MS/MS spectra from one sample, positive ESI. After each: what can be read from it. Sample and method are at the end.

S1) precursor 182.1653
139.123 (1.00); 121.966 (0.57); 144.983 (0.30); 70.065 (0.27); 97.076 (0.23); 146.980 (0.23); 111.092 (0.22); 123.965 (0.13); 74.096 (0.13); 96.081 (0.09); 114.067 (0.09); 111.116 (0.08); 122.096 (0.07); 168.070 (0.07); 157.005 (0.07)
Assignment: Low-mass fragments fit 139.123 C8H15N2+, 111.116 C8H15+, 111.092 C6H11N2+, 97.076 C5H9N2+, 96.081 C6H10N+, 74.096 C4H12N+, 70.065 C4H8N+. Often a marker: 70.065 (proline immonium); isomers are possible. Elutes at 2.3 min.

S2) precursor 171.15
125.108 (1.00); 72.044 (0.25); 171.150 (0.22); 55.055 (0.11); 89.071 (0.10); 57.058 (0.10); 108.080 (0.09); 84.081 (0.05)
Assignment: Low-mass fragments fit 125.108 C7H13N2+, 89.071 C3H9N2O+, 72.044 C3H6NO+, 55.055 C4H7+. Elutes at 2.0 min.

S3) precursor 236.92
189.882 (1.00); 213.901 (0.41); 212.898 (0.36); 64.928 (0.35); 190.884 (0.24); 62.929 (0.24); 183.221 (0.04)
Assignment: Reads as inorganic or metal-containing ion. Confidence 0.80. Elutes at 2.2 min.

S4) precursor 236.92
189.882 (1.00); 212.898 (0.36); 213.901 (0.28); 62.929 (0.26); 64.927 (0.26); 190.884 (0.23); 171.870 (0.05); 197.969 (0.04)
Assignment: Reads as inorganic or metal-containing ion. Confidence 0.80. Elutes at 1.9 min.

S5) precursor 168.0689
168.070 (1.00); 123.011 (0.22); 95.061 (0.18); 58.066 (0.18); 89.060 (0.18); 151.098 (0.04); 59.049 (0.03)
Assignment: Low-mass fragments fit 89.060 C4H9O2+, 59.049 C3H7O+, 58.066 C3H8N+. Often a marker: 89.060 (polyethylene glycol unit); isomers are possible. Elutes at 2.0 min.

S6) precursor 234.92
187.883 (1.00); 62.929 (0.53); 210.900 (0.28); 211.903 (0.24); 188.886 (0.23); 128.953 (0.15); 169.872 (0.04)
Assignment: Reads as inorganic or metal-containing ion. Confidence 0.80. Elutes at 1.8 min.

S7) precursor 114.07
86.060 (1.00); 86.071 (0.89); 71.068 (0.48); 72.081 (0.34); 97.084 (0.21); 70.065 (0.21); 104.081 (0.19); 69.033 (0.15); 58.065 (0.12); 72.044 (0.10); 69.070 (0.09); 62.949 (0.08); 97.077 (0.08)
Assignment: Not annotated. Elutes at 2.1 min.

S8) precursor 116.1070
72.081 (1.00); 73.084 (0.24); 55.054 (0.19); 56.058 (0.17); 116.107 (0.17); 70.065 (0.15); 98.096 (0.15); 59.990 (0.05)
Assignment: Low-mass fragments fit 98.096 C6H12N+, 72.081 C4H10N+, 70.065 C4H8N+, 55.054 C4H7+. Often a marker: 70.065 (proline immonium); isomers are possible. Elutes at 2.0 min.

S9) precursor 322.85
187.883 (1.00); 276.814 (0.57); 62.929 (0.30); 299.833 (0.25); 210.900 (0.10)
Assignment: Reads as inorganic or metal-containing ion. Confidence 0.80. Elutes at 2.0 min.

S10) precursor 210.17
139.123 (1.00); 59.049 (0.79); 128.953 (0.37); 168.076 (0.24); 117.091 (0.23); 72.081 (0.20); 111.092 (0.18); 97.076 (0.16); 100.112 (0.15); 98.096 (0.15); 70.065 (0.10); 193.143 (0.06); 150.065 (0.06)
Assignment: Low-mass fragments fit 139.123 C8H15N2+, 111.092 C6H11N2+, 97.076 C5H9N2+. Elutes at 2.0 min.

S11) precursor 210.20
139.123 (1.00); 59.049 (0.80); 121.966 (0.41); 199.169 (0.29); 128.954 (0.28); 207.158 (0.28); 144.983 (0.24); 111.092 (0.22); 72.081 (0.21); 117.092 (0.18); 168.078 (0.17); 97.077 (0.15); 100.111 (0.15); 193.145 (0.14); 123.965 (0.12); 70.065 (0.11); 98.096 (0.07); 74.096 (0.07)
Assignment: No confident match or formula. Elutes at 1.8 min.

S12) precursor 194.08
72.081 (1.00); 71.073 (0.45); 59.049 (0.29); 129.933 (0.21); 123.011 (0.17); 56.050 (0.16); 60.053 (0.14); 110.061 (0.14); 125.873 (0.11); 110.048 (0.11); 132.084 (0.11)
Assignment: Low-mass fragments fit 72.081 C4H10N+, 59.049 C3H7O+, 56.050 C3H6N+. Elutes at 1.8 min.

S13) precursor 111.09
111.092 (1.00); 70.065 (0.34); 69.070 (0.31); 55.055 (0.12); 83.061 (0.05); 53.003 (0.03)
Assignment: Low-mass fragments fit 83.061 C4H7N2+, 70.065 C4H8N+, 69.070 C5H9+. Often a marker: 70.065 (proline immonium); isomers are possible. Elutes at 1.7 min.

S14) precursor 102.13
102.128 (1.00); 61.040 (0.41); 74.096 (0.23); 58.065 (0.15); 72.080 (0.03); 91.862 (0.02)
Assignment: Low-mass fragments fit 58.065 C3H8N+. Elutes at 1.9 min.

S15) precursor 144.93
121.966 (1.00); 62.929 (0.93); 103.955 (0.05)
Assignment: Reads as inorganic or metal-containing ion. Confidence 0.80. Elutes at 2.0 min.

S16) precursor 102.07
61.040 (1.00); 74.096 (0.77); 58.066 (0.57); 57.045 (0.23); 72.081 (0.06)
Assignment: Unknown. Elutes at 1.7 min.

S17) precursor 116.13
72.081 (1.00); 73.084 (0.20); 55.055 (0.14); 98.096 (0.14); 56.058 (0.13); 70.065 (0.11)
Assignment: Low-mass fragments fit 72.081 C4H10N+. Elutes at 1.9 min.

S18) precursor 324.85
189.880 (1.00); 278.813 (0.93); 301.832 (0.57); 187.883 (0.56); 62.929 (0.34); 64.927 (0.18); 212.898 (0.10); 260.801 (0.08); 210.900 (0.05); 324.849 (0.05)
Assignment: Reads as inorganic or metal-containing ion. Confidence 0.80. Elutes at 2.2 min.

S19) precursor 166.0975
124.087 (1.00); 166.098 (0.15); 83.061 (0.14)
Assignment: Low-mass fragments fit 124.087 C6H10N3+, 83.061 C4H7N2+. Elutes at 1.7 min.

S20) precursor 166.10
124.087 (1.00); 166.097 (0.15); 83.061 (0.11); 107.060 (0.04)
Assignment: No annotation. Elutes at 2.3 min.

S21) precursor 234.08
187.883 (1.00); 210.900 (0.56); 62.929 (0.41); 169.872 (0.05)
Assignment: Reads as inorganic or metal-containing ion. Confidence 0.80. Elutes at 2.2 min.

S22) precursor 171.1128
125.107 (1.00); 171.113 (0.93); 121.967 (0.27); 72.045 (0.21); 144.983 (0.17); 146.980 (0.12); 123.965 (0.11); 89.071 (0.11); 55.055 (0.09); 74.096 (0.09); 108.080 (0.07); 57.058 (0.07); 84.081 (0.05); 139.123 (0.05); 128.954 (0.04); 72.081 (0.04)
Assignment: Low-mass fragments fit 125.107 C7H13N2+, 108.080 C7H10N+, 89.071 C3H9N2O+, 74.096 C4H12N+, 72.045 C3H6NO+, 55.055 C4H7+. Elutes at 2.2 min.

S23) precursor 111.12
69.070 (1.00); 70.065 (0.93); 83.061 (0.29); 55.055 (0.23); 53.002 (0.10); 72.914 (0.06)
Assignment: Unknown. Elutes at 2.1 min.

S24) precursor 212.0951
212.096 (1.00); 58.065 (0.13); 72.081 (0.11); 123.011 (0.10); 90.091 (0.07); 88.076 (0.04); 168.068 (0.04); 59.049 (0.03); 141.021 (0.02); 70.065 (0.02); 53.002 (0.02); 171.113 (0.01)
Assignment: Low-mass fragments fit 90.091 C4H12NO+, 88.076 C4H10NO+, 72.081 C4H10N+, 70.065 C4H8N+, 59.049 C3H7O+, 58.065 C3H8N+. Elutes at 2.1 min.

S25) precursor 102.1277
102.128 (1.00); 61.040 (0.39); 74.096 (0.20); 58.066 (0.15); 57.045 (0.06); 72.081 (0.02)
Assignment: Low-mass fragments fit 74.096 C4H12N+, 58.066 C3H8N+. Elutes at 2.2 min.

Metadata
Organism: Homo sapiens
Instrument: Q Exactive
Study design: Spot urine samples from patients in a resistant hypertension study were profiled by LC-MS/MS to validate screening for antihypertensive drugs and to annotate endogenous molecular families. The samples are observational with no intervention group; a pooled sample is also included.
Material: urine
Extract: chloroform/methanol/water (1:3:1)
Method: pHILIC, Q Exactive, positive mode MS/MS
Clinical group: resistant hypertension patients
Smoking: NonSmoker
Study: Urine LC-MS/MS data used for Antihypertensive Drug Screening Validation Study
